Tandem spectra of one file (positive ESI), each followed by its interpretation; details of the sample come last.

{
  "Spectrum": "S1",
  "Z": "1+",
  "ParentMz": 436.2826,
  "peaks": [[69.0704, 69, "C5H9+"], [70.0655, 40, "C4H8N+"], [81.0703, 70, "C6H9+"], [83.0859, 71, "C6H11+"], [84.0811, 114, "C5H10N+"], [95.0857, 123, "C7H11+"], [109.1013, 75, "C8H13+"], [264.2690, 999, "C18H34N+"], [265.2721, 71], [282.2789, 557, "C18H36NO+"], [362.2460, 78, "C18H37NO4P+ loss of C3H6O2"], [418.2719, 264, "C21H41NO5P+ loss of H2O"], [436.2831, 242, "C21H43NO6P+ (precursor)"]]
}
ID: Tentatively the lipid LPE O-16:2 (C21H42NO6P, [M+H]+). Confidence 0.70. Elutes at 5.9 min.

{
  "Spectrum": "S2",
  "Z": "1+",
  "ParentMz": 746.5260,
  "peaks": [[56.0501, 63], [59.0497, 858, "C3H7O+"], [70.0655, 218], [72.0812, 280], [84.0447, 137], [84.0811, 177], [86.0967, 444], [103.0754, 156, "C5H11O2+"], [104.1072, 42], [110.0716, 141], [117.0912, 69, "C6H13O2+"], [120.0812, 154], [129.1024, 53], [131.0706, 999, "C6H11O3+"], [136.0758, 210]]
}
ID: Tentative composition C36H76NO14+. Confidence 0.78. Elutes at 5.9 min.

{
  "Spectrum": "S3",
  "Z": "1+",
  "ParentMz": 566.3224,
  "peaks": [[67.0546, 75, "C5H7+"], [79.0545, 59, "C6H7+"], [81.0702, 66, "C6H9+"], [86.0966, 421, "C5H12N+"], [91.0544, 62, "C7H7+"], [93.0700, 79, "C7H9+"], [95.0857, 65, "C7H11+"], [104.1071, 151, "C5H14NO+"], [105.0701, 50, "C8H9+"], [119.0857, 71, "C9H11+"], [129.0550, 42, "C6H9O3+"], [146.9820, 999, "C2H5NaO4P+"], [361.2744, 63, "C23H37O3+"], [383.2561, 180], [507.2487, 352, "C25H41NaO7P+ loss of C3H9N"], [508.2517, 49], [566.3229, 70, "C28H50NNaO7P+ (precursor)"]]
}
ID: Likely formula C28H50NO7P ([M+Na]+, ion C28H50NNaO7P+). Confidence 0.98. Elutes at 5.9 min.

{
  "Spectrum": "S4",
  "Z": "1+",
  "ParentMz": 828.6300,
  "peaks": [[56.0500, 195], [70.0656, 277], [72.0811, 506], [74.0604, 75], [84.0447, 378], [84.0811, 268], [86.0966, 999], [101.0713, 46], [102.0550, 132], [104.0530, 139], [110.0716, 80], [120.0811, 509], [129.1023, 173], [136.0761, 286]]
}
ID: By mass alone: 136.0761 C8H10NO+, 129.1023 C6H13N2O+, 120.0811 C8H10N+, 110.0716 C5H8N3+, 102.0550 C4H8NO2+, 86.0966 C5H12N+, 84.0811 C5H10N+, 84.0447 C4H6NO+, 74.0604 C3H8NO+, 72.0811 C4H10N+, 70.0656 C4H8N+, 56.0500 C3H6N+. No formula scored well. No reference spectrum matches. Elutes at 5.8 min.

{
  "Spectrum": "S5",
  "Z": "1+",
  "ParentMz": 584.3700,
  "peaks": [[86.0966, 160, "C5H12N+"], [104.1072, 999, "C5H14NO+"], [184.0741, 215, "C5H15NO4P+"], [584.3733, 41, "C31H55NO7P+ (precursor)"]]
}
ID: Tentative composition C31H55NO7P+. Class: Glycerophospholipids. Confidence 0.78. Elutes at 6.0 min.

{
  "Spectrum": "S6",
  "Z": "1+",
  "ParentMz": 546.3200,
  "peaks": [[86.0968, 156, "C5H12N+"], [104.1072, 68, "C5H14NO+"], [125.0002, 52, "C2H6O4P+"], [146.0603, 125, "C9H8NO+"], [174.0554, 61, "C10H8NO2+"], [184.0737, 999, "C5H15NO4P+"], [185.0772, 224], [192.0659, 73, "C10H10NO3+"], [355.2635, 110, "C24H35O2+"]]
}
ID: Tentative composition C27H49NO8P+. Another ion of the same compound would help confirm this. Confidence 0.54. Elutes at 5.9 min.

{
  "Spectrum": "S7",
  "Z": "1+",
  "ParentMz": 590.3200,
  "peaks": [[67.0546, 77, "C5H7+"], [79.0546, 80, "C6H7+"], [81.0701, 78, "C6H9+"], [86.0966, 537, "C5H12N+"], [91.0544, 90, "C7H7+"], [93.0700, 95, "C7H9+"], [95.0858, 41, "C7H11+"], [104.1071, 113, "C5H14NO+"], [146.9820, 999, "C2H5NaO4P+"], [385.2745, 103, "C25H37O3+"], [407.2568, 225], [531.2477, 322, "C27H41NaO7P+ loss of C3H9N"], [590.3215, 94, "C30H50NNaO7P+ (precursor)"]]
}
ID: Tentatively the lipid LPC 22:6 (C30H50NO7P, [M+Na]+). Confidence 0.60. Elutes at 6.0 min.

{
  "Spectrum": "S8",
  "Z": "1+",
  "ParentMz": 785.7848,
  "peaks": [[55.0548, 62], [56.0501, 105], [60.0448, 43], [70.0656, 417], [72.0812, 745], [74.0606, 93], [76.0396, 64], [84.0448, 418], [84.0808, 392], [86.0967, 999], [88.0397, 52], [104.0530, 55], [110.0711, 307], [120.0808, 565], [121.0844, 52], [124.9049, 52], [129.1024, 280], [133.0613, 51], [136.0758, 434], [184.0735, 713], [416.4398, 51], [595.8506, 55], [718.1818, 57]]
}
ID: By mass alone: 136.0758 C8H10NO+, 129.1024 C6H13N2O+, 120.0808 C8H10N+, 110.0711 C5H8N3+, 88.0397 C3H6NO2+, 86.0967 C5H12N+, 84.0808 C5H10N+, 84.0448 C4H6NO+, 76.0396 C2H6NO2+, 74.0606 C3H8NO+, 72.0812 C4H10N+, 70.0656 C4H8N+, 56.0501 C3H6N+, 55.0548 C4H7+. No formula scored well. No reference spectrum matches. Elutes at 5.9 min.

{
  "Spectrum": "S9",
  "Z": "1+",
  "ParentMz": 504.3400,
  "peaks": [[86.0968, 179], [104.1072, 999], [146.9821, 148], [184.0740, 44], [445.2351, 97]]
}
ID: By mass alone: 104.1072 C5H14NO+, 86.0968 C5H12N+. No formula scored well. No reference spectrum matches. Elutes at 5.8 min.

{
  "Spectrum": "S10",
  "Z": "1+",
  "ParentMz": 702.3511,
  "peaks": [[56.0501, 114, "C3H6N+"], [61.0112, 52, "C2H5S+"], [66.9651, 47], [70.0656, 490, "C4H8N+"], [72.0812, 675, "C4H10N+"], [80.9088, 48], [84.0446, 354, "C4H6NO+"], [84.0809, 343, "C5H10N+"], [86.0967, 999, "C5H12N+"], [104.0529, 84, "C4H10NS+"], [110.0716, 126, "C5H8N3+"], [119.0491, 65, "C8H7O+"], [120.0812, 553, "C8H10N+"], [129.1023, 105, "C6H13N2O+"], [130.0656, 53, "C9H8N+"], [136.0762, 321, "C8H10NO+"], [152.0555, 599], [184.0460, 223], [184.0738, 232, "C10H11NNaO+"], [199.0930, 54, "C5H15N2O6+"], [201.0885, 63, "C11H14NaO2+"], [248.1008, 126, "C10H15N3NaO3+"], [248.2267, 55], [249.1089, 123, "C9H17N2O6+"], [264.0951, 66], [281.0979, 228], [293.1218, 280], [335.1334, 792], [405.8220, 65], [464.1763, 126], [498.1646, 88], [527.2980, 66], [702.3536, 704, "C33H53N5NaO8S+ (precursor)"]]
}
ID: Likely formula C33H53N5O8S ([M+Na]+, ion C33H53N5NaO8S+). This scan alone may not settle the call. Confidence 0.71. Elutes at 5.9 min.

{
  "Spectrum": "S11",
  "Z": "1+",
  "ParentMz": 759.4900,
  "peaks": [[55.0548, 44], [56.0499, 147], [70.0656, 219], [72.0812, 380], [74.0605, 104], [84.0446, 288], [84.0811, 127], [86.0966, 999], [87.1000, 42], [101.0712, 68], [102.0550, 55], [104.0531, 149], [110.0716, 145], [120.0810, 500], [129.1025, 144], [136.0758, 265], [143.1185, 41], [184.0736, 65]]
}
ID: By mass alone: 136.0758 C8H10NO+, 129.1025 C6H13N2O+, 120.0810 C8H10N+, 110.0716 C5H8N3+, 102.0550 C4H8NO2+, 101.0712 C4H9N2O+, 86.0966 C5H12N+, 84.0811 C5H10N+, 84.0446 C4H6NO+, 74.0605 C3H8NO+, 72.0812 C4H10N+, 70.0656 C4H8N+, 56.0499 C3H6N+. No formula scored well. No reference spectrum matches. Elutes at 5.9 min.

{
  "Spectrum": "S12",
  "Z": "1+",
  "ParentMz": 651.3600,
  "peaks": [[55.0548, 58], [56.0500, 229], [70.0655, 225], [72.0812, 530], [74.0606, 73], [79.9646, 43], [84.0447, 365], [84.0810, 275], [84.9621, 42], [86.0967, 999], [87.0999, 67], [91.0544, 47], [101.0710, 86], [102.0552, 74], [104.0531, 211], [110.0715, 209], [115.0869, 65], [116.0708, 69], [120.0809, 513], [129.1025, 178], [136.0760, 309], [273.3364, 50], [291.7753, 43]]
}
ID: By mass alone: 136.0760 C8H10NO+, 129.1025 C6H13N2O+, 120.0809 C8H10N+, 116.0708 C5H10NO2+, 115.0869 C5H11N2O+, 110.0715 C5H8N3+, 102.0552 C4H8NO2+, 101.0710 C4H9N2O+, 86.0967 C5H12N+, 84.0810 C5H10N+, 84.0447 C4H6NO+, 74.0606 C3H8NO+, 72.0812 C4H10N+, 70.0655 C4H8N+, 56.0500 C3H6N+, 55.0548 C4H7+. No formula scored well. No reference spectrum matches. Elutes at 5.9 min.

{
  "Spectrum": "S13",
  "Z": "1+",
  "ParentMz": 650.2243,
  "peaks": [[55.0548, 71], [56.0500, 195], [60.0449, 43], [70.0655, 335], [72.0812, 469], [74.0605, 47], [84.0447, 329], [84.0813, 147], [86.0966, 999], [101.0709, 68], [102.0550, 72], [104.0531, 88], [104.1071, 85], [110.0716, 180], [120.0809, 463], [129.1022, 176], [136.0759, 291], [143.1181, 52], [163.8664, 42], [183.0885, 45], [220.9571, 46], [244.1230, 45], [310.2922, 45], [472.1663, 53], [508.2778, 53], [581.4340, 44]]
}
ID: By mass alone: 143.1181 C7H15N2O+, 136.0759 C8H10NO+, 129.1022 C6H13N2O+, 120.0809 C8H10N+, 110.0716 C5H8N3+, 104.1071 C5H14NO+, 102.0550 C4H8NO2+, 101.0709 C4H9N2O+, 86.0966 C5H12N+, 84.0813 C5H10N+, 84.0447 C4H6NO+, 72.0812 C4H10N+, 70.0655 C4H8N+, 56.0500 C3H6N+, 55.0548 C4H7+. Candidate ion formulas, none certain: C22H40N3O19+ (score 0.14, explains 94%). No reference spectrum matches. Elutes at 6.0 min.

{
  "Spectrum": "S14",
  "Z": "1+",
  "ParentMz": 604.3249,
  "peaks": [[72.0811, 42, "C4H10N+"], [86.0965, 67, "C5H12N+"], [214.0479, 999, "C10H9NNaO3+"], [215.0512, 52], [413.2676, 201], [604.3279, 157, "C34H47NNaO7+ (precursor)"]]
}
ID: Likely formula C34H47NO7 ([M+Na]+, ion C34H47NNaO7+). Confidence 0.83. Elutes at 5.9 min.
Structure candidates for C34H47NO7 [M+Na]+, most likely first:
0.17 CC(CCC(=O)O)C1CCC2C3C(O)CC4CC(OC(=O)CC5C(=O)Nc6ccccc65)CCC4(C)C3CC(O)C12C (in silico)
0.83 something else

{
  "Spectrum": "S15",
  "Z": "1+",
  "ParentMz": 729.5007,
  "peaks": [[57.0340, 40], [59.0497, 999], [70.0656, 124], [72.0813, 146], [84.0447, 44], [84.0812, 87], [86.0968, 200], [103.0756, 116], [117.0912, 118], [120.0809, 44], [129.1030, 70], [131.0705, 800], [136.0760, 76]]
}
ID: By mass alone: 136.0760 C8H10NO+, 131.0705 C6H11O3+, 129.1030 C6H13N2O+, 117.0912 C6H13O2+, 103.0756 C5H11O2+, 86.0968 C5H12N+, 84.0812 C5H10N+, 72.0813 C4H10N+, 70.0656 C4H8N+, 59.0497 C3H7O+. No formula scored well. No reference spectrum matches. Elutes at 5.8 min.

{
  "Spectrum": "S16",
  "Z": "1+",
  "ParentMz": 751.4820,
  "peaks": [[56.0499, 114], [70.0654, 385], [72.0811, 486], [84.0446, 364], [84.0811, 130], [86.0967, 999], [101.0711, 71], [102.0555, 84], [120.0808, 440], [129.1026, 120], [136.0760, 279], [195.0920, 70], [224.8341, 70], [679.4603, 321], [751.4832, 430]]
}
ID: By mass alone: 136.0760 C8H10NO+, 129.1026 C6H13N2O+, 120.0808 C8H10N+, 102.0555 C4H8NO2+, 101.0711 C4H9N2O+, 86.0967 C5H12N+, 84.0811 C5H10N+, 84.0446 C4H6NO+, 72.0811 C4H10N+, 70.0654 C4H8N+, 56.0499 C3H6N+. No formula scored well. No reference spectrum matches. Elutes at 5.8 min.

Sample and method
Organism: Mus musculus
Mass spectrometer: Q Exactive
Preparation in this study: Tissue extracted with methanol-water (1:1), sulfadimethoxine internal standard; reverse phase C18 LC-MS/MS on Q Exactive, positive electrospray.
Material: caecum
Extract: methanol-water (1:1)
Method: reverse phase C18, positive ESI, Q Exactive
Title: ABX 3D Mouse Plates 1-16
Tags: 3DMouse
